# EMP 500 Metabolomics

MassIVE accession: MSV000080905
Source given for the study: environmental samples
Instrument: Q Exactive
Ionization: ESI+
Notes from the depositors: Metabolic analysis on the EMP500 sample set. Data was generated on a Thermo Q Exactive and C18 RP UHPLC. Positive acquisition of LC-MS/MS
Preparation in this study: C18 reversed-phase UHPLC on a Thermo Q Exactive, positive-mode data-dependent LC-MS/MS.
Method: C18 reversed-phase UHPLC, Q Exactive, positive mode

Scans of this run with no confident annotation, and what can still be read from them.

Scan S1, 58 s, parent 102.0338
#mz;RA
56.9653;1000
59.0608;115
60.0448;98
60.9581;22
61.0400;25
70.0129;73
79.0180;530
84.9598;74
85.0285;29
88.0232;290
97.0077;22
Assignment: No formula scored well. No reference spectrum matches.

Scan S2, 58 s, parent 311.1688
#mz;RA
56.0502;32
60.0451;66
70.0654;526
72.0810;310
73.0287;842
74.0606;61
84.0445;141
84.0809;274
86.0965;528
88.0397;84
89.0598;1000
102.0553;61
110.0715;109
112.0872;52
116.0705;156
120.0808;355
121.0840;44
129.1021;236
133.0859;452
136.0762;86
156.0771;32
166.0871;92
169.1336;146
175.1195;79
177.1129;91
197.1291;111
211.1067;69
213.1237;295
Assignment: Small ions: 133.0859 C6H13O3+, 89.0598 C4H9O2+, 86.0965 C5H12N+, 73.0287 C3H5O2+, 70.0654 C4H8N+. Possible markers: 133.0859 (polyethylene glycol unit), 89.0598 (polyethylene glycol unit), 86.0965 (leucine or isoleucine immonium). No formula scored well. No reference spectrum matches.

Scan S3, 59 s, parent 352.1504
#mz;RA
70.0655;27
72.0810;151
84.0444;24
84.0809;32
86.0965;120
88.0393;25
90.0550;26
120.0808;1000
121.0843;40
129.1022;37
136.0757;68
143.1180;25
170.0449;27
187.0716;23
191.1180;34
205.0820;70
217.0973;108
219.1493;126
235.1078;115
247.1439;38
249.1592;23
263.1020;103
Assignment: Assigned ions: 219.1493 C13H19N2O+, 120.0808 C8H10N+, 86.0965 C5H12N+, 72.0810 C4H10N+. [M+H]+ of C16H21N3O6; a weak lead is Phe-Asp-Ala, CC(NC(=O)C(CC(=O)O)NC(=O)C(N)Cc1ccccc1)C(=O)O or something close to it. Estimated probability 0.52.
Chance of each structure for C16H21N3O6 [M+H]+: 0.35 Phe-Asp-Ala, CC(NC(=O)C(CC(=O)O)NC(=O)C(N)Cc1ccccc1)C(=O)O | 0.03 Phe-Ala-Asp, CC(NC(=O)C(N)Cc1ccccc1)C(=O)NC(CC(=O)O)C(=O)O | 0.62 other

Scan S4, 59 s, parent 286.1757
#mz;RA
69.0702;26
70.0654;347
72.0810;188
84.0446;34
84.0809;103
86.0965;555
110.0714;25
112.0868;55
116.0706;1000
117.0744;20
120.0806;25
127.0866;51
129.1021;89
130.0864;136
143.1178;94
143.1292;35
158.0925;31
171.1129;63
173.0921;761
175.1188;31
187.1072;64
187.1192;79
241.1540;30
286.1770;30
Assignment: Tentative formulas, best first: C13H24N3O4+ (score 0.54, explains 91%). If right, neutral C13H23N3O4, [M+H]+. Under C13H24N3O4+: peaks explained: 173.0921 C7H13N2O3+, 116.0706 C5H10NO2+, 86.0965 C5H12N+. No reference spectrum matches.

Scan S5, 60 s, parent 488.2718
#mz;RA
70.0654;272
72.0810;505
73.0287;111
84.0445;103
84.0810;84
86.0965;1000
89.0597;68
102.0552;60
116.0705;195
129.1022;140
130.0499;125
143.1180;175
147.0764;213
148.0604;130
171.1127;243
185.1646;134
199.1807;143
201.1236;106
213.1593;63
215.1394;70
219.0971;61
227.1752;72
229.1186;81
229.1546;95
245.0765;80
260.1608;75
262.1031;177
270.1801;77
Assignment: Small ions: 171.1127 C8H15N2O2+, 147.0764 C5H11N2O3+, 86.0965 C5H12N+, 72.0810 C4H10N+, 70.0654 C4H8N+. Possible markers: 86.0965 (leucine or isoleucine immonium), 70.0654 (proline immonium). Tentative formulas, best first: C21H38N5O8+ (score 0.09, explains 100%). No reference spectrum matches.

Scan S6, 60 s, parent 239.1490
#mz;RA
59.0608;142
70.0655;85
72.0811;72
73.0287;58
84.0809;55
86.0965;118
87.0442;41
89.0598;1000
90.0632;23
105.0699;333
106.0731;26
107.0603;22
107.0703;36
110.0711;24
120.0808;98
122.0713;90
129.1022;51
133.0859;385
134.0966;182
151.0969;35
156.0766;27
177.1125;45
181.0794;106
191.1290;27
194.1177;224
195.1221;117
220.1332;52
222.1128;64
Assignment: Small ions: 134.0966 C9H12N+, 133.0859 C6H13O3+, 89.0598 C4H9O2+, 86.0965 C5H12N+, 59.0608 C2H7N2+. Possible markers: 133.0859 (polyethylene glycol unit), 89.0598 (polyethylene glycol unit). No formula scored well. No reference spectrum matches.

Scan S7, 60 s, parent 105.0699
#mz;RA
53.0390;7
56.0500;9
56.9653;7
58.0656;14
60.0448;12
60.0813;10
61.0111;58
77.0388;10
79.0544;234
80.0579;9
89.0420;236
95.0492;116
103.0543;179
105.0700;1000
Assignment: Assigned ions: 79.0544 C6H7+, 77.0388 C6H5+. The ion is C8H9+.

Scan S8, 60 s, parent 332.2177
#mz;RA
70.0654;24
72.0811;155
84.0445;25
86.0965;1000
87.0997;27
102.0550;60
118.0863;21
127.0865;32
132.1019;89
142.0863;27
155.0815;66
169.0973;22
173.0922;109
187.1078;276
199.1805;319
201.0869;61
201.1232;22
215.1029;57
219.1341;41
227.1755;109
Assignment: [M+H]+ of C15H29N3O5; a weak lead is Leu-Ile-Ser, CCC(C)C(NC(=O)C(N)CC(C)C)C(=O)NC(CO)C(=O)O or something close to it. Estimated probability 0.51.

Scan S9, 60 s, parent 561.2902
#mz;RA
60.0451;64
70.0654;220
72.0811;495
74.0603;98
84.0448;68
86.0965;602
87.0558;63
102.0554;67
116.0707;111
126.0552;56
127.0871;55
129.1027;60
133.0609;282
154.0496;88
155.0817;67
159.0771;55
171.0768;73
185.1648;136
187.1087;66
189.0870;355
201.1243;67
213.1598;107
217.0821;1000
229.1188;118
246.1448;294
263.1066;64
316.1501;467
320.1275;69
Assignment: Small ions: 116.0707 C5H10NO2+, 86.0965 C5H12N+, 74.0603 C3H8NO+, 72.0811 C4H10N+, 70.0654 C4H8N+. Possible markers: 86.0965 (leucine or isoleucine immonium), 70.0654 (proline immonium). No formula scored well. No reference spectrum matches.

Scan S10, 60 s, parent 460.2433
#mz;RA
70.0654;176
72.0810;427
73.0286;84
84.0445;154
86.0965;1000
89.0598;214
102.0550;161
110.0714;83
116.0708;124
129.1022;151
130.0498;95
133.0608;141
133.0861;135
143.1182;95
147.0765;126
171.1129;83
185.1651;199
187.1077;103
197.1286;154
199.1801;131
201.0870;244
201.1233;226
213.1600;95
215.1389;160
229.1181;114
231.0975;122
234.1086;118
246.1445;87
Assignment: Small ions: 102.0550 C4H8NO2+, 89.0598 C4H9O2+, 86.0965 C5H12N+, 72.0810 C4H10N+, 70.0654 C4H8N+. Possible markers: 89.0598 (polyethylene glycol unit), 86.0965 (leucine or isoleucine immonium), 70.0654 (proline immonium). Tentative formulas, best first: C24H34N3O6+ (score 0.73, explains 100%). If right, neutral C24H33N3O6, [M+H]+. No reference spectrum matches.

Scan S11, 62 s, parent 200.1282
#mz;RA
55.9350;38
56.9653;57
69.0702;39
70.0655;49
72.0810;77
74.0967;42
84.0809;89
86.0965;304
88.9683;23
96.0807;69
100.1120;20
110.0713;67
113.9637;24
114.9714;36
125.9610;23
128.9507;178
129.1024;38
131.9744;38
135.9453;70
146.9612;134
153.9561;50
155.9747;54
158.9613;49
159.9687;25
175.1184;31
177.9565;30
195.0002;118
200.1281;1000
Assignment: Tentative composition C10H18NO3+. This ion alone may not settle the call.

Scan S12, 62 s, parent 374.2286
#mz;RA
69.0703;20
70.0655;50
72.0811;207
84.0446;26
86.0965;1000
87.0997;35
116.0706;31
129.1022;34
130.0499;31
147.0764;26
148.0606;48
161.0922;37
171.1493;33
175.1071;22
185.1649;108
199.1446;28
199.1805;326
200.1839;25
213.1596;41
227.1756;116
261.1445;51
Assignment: Peaks explained: 199.1805 C11H23N2O+, 86.0965 C5H12N+, 72.0811 C4H10N+. [M+H]+ of C17H31N3O6; a weak lead is Ile-Ile-Glu, CCC(C)C(N)C(=O)NC(C(=O)NC(CCC(=O)O)C(=O)O)C(C)CC or something close to it. Estimated probability 0.51.
Chance of each structure for C17H31N3O6 [M+H]+: 0.16 Ile-Ile-Glu, CCC(C)C(N)C(=O)NC(C(=O)NC(CCC(=O)O)C(=O)O)C(C)CC | 0.10 Leu-Leu-Glu, CC(C)CC(N)C(=O)NC(CC(C)C)C(=O)NC(CCC(=O)O)C(=O)O | 0.07 Ile-Leu-Glu, CCC(C)C(N)C(=O)NC(CC(C)C)C(=O)NC(CCC(=O)O)C(=O)O | 0.05 Leu-Ile-Glu, CCC(C)C(NC(=O)C(N)CC(C)C)C(=O)NC(CCC(=O)O)C(=O)O | 0.62 other

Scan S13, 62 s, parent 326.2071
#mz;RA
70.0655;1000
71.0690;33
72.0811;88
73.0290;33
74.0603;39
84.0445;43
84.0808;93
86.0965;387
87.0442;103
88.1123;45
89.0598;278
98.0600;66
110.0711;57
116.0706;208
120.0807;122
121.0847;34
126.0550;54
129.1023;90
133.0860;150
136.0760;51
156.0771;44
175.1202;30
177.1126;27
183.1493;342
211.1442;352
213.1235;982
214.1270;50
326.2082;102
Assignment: Fragment formulas: 213.1235 C10H17N2O3+, 86.0965 C5H12N+, 70.0655 C4H8N+. [M+H]+ of C16H27N3O4; a weak lead is Ile-Pro-Pro, CCC(C)C(N)C(=O)N1CCCC1C(=O)N1CCCC1C(=O)O or something close to it. Class: Polypeptides. Estimated probability 0.55.
Chance of each structure for C16H27N3O4 [M+H]+: 0.55 Ile-Pro-Pro, CCC(C)C(N)C(=O)N1CCCC1C(=O)N1CCCC1C(=O)O | 0.13 Leu-Pro-Pro, CC(C)CC(N)C(=O)N1CCCC1C(=O)N1CCCC1C(=O)O | 0.32 other

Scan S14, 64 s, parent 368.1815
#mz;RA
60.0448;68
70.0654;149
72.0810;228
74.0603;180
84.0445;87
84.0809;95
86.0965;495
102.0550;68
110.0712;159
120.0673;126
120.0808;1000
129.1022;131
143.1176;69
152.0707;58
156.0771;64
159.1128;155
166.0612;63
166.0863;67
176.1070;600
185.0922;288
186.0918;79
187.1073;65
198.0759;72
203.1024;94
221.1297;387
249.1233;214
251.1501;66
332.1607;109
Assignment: Mass differences fit 2 H2O to 332.1607. Tentative formulas, best first: C17H26N3O6+ (score 0.81, explains 89%). If right, neutral C17H25N3O6, [M+H]+. Under C17H26N3O6+: fragment formulas: 249.1233 C13H17N2O3+, 185.0922 C8H13N2O3+, 176.1070 C11H14NO+, 120.0808 C8H10N+, 86.0965 C5H12N+, 72.0810 C4H10N+. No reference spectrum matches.

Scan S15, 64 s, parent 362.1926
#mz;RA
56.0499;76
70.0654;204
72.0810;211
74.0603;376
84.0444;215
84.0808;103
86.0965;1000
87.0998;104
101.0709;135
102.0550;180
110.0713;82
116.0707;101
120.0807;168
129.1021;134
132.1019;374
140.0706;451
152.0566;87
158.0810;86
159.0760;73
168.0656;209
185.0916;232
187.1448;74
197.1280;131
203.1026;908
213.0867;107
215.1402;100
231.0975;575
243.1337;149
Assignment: Assigned ions: 231.0975 C9H15N2O5+, 203.1026 C8H15N2O4+, 140.0706 C7H10NO2+, 86.0965 C5H12N+. [M+H]+ of C15H27N3O7; a weak lead is Thr-Glu-Ile, CCC(C)C(NC(=O)C(CCC(=O)O)NC(=O)C(N)C(C)O)C(=O)O or something close to it. Estimated probability 0.51.
Chance of each structure for C15H27N3O7 [M+H]+: 0.25 Thr-Glu-Leu, CC(C)CC(NC(=O)C(CCC(=O)O)NC(=O)C(N)C(C)O)C(=O)O | 0.09 Thr-Glu-Ile, CCC(C)C(NC(=O)C(CCC(=O)O)NC(=O)C(N)C(C)O)C(=O)O | 0.66 other

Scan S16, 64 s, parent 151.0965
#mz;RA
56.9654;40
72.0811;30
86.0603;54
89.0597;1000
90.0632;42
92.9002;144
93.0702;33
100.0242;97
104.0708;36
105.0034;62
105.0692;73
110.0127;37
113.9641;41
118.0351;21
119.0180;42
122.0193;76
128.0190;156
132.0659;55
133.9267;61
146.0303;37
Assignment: Likely Triethylene glycol, OCCOCCOCCO (C6H14O4, [M+H]+). Estimated probability 0.80.
Chance of each structure for C6H14O4 [M+H]+: 0.80 Triethylene glycol, OCCOCCOCCO | 0.20 other

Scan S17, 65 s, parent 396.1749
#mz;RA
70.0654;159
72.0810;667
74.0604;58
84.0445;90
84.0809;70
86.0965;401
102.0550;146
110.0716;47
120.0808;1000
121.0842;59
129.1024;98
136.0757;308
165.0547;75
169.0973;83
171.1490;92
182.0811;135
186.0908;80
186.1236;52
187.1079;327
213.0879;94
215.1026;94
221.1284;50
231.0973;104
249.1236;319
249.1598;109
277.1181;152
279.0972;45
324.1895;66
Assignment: Fragment formulas: 120.0808 C8H10N+, 72.0810 C4H10N+. [M+H]+ of C18H25N3O7; a weak lead is Asp-Val-Tyr, CC(C)C(NC(=O)C(N)CC(=O)O)C(=O)NC(Cc1ccc(O)cc1)C(=O)O or something close to it. Class: Polypeptides. Estimated probability 0.57.
Chance of each structure for C18H25N3O7 [M+H]+: 0.57 Asp-Val-Tyr, CC(C)C(NC(=O)C(N)CC(=O)O)C(=O)NC(Cc1ccc(O)cc1)C(=O)O | 0.06 Val-Asp-Tyr, CC(C)C(N)C(=O)NC(CC(=O)O)C(=O)NC(Cc1ccc(O)cc1)C(=O)O | 0.37 other

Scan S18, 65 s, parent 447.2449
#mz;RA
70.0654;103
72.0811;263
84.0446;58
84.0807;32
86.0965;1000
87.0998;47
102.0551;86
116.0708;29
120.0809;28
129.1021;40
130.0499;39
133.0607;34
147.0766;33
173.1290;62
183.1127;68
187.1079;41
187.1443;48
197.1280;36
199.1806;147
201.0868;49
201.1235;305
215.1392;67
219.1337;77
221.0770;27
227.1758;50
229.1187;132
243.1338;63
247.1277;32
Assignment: Likely formula C19H34N4O8 ([M+H]+, ion C19H35N4O8+). This scan alone may not settle the call. Estimated probability 0.71.

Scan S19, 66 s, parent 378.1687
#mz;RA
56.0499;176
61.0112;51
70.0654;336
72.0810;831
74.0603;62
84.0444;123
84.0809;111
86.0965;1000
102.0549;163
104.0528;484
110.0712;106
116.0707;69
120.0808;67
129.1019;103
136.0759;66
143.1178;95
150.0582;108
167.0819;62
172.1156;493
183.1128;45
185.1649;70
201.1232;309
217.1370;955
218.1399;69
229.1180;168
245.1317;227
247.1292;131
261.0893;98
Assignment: Fragment formulas: 217.1370 C10H21N2OS+, 172.1156 C9H18NS+, 104.0528 C4H10NS+, 86.0965 C5H12N+, 72.0810 C4H10N+, 70.0654 C4H8N+. Tentative composition C15H28N3O6S+. Estimated probability 0.69.
